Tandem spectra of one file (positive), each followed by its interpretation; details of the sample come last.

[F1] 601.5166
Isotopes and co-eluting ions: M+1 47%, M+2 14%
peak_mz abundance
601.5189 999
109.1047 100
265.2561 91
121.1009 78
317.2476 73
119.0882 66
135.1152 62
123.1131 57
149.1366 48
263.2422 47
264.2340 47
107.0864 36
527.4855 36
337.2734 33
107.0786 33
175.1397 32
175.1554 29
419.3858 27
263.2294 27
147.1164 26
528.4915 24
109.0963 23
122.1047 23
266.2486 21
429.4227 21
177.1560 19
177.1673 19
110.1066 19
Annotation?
Tentative composition C39H69O4+. tR 313 s. Energy setting: 20.

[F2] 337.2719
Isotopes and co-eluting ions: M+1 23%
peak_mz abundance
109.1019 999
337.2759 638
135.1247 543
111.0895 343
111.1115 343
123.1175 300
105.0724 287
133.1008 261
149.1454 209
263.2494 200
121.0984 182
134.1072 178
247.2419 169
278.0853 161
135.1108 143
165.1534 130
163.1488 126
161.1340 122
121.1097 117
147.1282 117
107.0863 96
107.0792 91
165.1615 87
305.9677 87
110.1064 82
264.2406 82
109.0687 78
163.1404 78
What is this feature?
Tentative composition C21H37O3+. May be an in-source fragment. Some main peaks are unassigned, so the spectrum may be mixed. tR 313 s. Energy setting: 20.

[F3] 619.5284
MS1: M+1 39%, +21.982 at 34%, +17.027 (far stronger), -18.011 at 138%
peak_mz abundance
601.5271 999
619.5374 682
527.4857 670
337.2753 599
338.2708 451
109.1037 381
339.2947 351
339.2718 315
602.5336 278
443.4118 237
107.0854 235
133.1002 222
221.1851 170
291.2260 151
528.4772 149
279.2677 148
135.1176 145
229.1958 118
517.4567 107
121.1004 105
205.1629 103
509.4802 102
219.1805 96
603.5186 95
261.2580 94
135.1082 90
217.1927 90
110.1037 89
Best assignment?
Tentative composition C39H71O5+. tR 313 s. Energy setting: 20.
Assigned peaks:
m/z 619.5374 precursor
m/z 601.5271 C39H69O4+ loss of H2O
m/z 527.4857 C36H63O2+ loss of C3H8O3
m/z 443.4118 C27H55O4+
m/z 339.2718 C24H35O+
m/z 337.2753 C21H37O3+
m/z 279.2677 C19H35O+
m/z 261.2580 C19H33+
m/z 229.1958 C17H25+
m/z 135.1176 C10H15+
m/z 121.1004 C9H13+
m/z 107.0854 C8H11+

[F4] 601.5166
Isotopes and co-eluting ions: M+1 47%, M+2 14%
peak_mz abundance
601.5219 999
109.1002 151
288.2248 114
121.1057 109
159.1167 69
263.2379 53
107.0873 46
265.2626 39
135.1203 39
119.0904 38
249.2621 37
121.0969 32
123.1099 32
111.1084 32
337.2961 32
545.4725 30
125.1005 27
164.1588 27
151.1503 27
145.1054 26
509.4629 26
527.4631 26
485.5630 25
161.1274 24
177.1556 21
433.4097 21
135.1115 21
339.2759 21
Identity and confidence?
Tentative composition C39H69O4+. tR 313 s. Energy setting: 20.

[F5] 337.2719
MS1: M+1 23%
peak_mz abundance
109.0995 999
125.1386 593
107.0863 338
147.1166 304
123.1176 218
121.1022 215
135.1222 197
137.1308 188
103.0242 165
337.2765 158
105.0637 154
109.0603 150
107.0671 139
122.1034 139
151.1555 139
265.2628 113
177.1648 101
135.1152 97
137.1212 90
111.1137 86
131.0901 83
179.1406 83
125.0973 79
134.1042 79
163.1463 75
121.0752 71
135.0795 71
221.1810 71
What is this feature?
Tentative composition C21H37O3+. May be an in-source fragment. Some main peaks are unassigned, so the spectrum may be mixed. tR 314 s. Energy setting: 20.

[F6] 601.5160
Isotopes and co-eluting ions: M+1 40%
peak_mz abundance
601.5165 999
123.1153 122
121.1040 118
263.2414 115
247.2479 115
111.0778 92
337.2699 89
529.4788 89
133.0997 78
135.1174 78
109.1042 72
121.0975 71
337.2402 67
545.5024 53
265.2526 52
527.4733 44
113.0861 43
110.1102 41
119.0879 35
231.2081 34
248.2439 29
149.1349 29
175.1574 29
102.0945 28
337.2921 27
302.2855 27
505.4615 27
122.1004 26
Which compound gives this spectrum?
Tentative composition C39H69O4+. tR 315 s. Energy setting: 20.

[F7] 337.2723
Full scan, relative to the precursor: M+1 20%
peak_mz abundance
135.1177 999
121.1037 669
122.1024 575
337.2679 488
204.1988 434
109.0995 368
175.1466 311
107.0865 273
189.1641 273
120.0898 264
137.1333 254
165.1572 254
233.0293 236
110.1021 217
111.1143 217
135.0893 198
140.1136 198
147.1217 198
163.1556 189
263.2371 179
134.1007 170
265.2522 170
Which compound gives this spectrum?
Tentative composition C21H37O3+. May be an in-source fragment. Some main peaks are unassigned, so the spectrum may be mixed. tR 315 s. Energy setting: 20.

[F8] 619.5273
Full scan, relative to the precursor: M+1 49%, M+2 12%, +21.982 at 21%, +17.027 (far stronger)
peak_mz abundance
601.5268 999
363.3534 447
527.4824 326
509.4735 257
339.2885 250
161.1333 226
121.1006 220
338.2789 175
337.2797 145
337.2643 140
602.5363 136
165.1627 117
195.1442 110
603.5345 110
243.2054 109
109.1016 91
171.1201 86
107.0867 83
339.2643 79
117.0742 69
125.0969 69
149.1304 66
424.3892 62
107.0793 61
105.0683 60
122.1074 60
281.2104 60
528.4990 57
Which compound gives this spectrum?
C39H71O5+; most likely C39H70O5 as [M+H]+. No structure assigned. tR 315 s. Energy setting: 20.
Assigned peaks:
m/z 601.5268 C39H69O4+ loss of H2O
m/z 527.4824 C36H63O2+ loss of C3H8O3
m/z 509.4735 C36H61O+
m/z 339.2885 C21H39O3+
m/z 281.2104 C17H29O3+
m/z 161.1333 C12H17+
m/z 125.0969 C8H13O+
m/z 121.1006 C9H13+
m/z 109.1016 C8H13+
m/z 107.0867 C8H11+

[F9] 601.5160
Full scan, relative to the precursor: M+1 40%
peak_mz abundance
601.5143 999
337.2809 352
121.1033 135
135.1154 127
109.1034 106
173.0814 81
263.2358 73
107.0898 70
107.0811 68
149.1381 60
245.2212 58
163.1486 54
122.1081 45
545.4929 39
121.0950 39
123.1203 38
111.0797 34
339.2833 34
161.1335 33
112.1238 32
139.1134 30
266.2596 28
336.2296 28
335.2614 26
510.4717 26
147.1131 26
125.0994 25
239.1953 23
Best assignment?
Fragments with one fitting formula: 161.1335 C12H17+, 139.1134 C9H15O+, 121.1033 C9H13+, 107.0811 C3H11N2O2+. No confident formula. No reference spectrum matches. tR 316 s. Energy setting: 20.

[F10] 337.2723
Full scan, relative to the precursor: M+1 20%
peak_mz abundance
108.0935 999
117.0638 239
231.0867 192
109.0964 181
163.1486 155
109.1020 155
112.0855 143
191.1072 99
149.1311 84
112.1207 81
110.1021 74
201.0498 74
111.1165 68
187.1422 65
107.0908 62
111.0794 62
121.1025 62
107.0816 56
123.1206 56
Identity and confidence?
Tentative composition C21H37O3+. This scan alone may not settle the call. tR 316 s. Energy setting: 20.
Assigned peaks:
m/z 163.1486 C12H19+
m/z 121.1025 C9H13+
m/z 111.1165 C8H15+
m/z 109.1020 C8H13+

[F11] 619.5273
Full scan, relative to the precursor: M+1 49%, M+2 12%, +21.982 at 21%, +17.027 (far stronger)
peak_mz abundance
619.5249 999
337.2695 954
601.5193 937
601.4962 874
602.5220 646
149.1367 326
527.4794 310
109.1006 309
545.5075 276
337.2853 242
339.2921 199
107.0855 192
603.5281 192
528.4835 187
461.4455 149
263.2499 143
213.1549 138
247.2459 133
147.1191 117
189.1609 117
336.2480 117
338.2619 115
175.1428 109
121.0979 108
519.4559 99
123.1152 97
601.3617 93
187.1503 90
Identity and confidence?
Neutral losses: H2O to 601.5193. Candidate ion formulas, none certain: C34H71N2O7+, score 0.39. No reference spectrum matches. tR 316 s. Energy setting: 20.

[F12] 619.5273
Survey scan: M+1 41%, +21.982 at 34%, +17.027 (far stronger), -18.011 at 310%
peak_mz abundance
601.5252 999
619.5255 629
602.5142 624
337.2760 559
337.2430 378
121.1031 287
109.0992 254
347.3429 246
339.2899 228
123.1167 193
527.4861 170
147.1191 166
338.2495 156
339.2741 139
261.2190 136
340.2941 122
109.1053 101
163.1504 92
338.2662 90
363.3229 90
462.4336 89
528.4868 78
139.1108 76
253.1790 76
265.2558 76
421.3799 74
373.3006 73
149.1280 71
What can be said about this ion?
Neutral losses: H2O to 601.5252. Fragments with one fitting formula: 163.1504 C12H19+, 149.1280 C6H17N2O2+, 121.1031 C9H13+. No confident formula. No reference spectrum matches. tR 317 s. Energy setting: 20.

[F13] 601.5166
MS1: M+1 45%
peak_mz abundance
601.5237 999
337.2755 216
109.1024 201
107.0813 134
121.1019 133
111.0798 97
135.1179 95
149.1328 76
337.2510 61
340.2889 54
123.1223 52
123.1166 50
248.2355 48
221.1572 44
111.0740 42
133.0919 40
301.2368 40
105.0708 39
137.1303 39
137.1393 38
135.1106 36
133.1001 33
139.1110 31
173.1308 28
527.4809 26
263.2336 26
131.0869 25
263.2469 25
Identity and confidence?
Tentative composition C39H69O4+. This scan alone may not settle the call. tR 318 s. Energy setting: 20.
Assigned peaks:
m/z 601.5237 precursor
m/z 527.4809 C36H63O2+ loss of C3H6O2
m/z 337.2755 C21H37O3+
m/z 301.2368 C17H33O4+
m/z 149.1328 C11H17+
m/z 139.1110 C9H15O+
m/z 135.1179 C10H15+
m/z 131.0869 C10H11+
m/z 123.1166 C9H15+
m/z 121.1019 C9H13+
m/z 111.0798 C7H11O+
m/z 109.1024 C8H13+
m/z 105.0708 C8H9+

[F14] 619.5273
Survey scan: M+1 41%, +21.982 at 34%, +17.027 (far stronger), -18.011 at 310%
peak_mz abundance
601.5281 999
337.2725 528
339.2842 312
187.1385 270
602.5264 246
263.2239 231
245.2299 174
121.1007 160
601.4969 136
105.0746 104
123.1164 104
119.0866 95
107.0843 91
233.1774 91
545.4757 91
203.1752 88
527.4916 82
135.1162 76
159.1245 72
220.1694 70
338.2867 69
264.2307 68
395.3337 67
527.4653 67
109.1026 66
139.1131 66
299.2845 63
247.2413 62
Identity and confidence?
Ion formula C39H71O5+; adduct and structure open. tR 318 s. Energy setting: 20.

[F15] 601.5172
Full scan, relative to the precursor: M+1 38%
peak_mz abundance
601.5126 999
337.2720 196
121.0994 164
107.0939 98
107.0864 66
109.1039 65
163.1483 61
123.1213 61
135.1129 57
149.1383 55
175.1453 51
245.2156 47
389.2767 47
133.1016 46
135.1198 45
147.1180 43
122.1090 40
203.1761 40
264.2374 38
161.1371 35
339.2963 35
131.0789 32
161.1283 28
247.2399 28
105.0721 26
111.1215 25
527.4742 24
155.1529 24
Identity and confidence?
Fragments with one fitting formula: 147.1180 C11H15+, 107.0864 C8H11+. No confident formula. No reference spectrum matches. tR 319 s. Energy setting: 20.

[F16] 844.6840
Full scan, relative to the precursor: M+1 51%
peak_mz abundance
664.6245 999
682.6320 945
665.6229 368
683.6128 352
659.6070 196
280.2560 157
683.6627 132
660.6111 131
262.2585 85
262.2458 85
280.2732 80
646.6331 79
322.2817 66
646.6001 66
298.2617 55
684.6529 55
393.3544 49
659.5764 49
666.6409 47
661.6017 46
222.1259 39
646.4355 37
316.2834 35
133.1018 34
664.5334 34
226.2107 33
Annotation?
C48H94NO10+; most likely C48H93NO10 as [M+H]+. No structure assigned. Likely class: Sphingolipids. tR 319 s. Energy setting: 20.
Assigned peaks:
m/z 684.6529 C42H86NO5+
m/z 683.6627 C43H87O5+
m/z 666.6409 C42H84NO4+
m/z 665.6229 C46H81O2+
m/z 664.6245 C42H82NO4+
m/z 661.6017 C39H81O7+
m/z 646.6331 C46H80N+
m/z 646.6001 C38H80NO6+
m/z 393.3544 C29H45+

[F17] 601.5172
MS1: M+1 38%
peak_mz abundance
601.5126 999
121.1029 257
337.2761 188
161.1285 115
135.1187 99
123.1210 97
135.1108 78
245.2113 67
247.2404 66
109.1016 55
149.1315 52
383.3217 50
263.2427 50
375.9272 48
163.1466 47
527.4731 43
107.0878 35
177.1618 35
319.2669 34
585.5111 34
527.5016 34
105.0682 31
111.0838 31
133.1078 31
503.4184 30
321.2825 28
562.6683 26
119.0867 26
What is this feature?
Fragments with one fitting formula: 135.1187 C10H15+, 121.1029 C9H13+, 119.0867 C9H11+. No confident formula. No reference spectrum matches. tR 320 s. Energy setting: 20.

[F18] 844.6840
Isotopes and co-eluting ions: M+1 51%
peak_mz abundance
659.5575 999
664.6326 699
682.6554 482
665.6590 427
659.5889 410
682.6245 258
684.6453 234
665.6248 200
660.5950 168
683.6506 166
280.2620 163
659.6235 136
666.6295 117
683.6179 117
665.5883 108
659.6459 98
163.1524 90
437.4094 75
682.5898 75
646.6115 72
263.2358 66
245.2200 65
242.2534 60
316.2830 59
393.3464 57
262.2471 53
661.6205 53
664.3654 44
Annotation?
Tentative composition C48H94NO10+. tR 320 s. Energy setting: 20.
Assigned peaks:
m/z 683.6179 C42H83O6+
m/z 682.6554 C46H84NO2+
m/z 665.6590 C47H85O+
m/z 665.6248 C46H81O2+
m/z 665.5883 C45H77O3+
m/z 664.6326 C42H82NO4+
m/z 661.6205 C43H81O4+
m/z 659.6235 C40H83O6+
m/z 659.5889 C39H79O7+
m/z 646.6115 C42H80NO3+
m/z 263.2358 C18H31O+

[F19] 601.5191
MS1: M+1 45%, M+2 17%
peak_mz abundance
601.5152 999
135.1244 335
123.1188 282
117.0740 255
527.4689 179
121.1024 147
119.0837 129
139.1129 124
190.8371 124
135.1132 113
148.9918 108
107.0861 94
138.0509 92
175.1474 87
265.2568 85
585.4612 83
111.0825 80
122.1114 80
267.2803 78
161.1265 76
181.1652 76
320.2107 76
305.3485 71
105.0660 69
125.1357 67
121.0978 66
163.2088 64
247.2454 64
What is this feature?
Fragments with one fitting formula: 123.1188 C9H15+, 121.1024 C9H13+, 111.0825 C7H11O+, 107.0861 C8H11+. No confident formula. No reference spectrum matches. tR 321 s. Energy setting: 20.

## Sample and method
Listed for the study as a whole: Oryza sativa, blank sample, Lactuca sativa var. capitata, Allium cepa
MS platform: Waters Xevo G2 Q-Tof
Sample metadata: organism: Glehnia littoralis; tissue: flower bud, flower
Project: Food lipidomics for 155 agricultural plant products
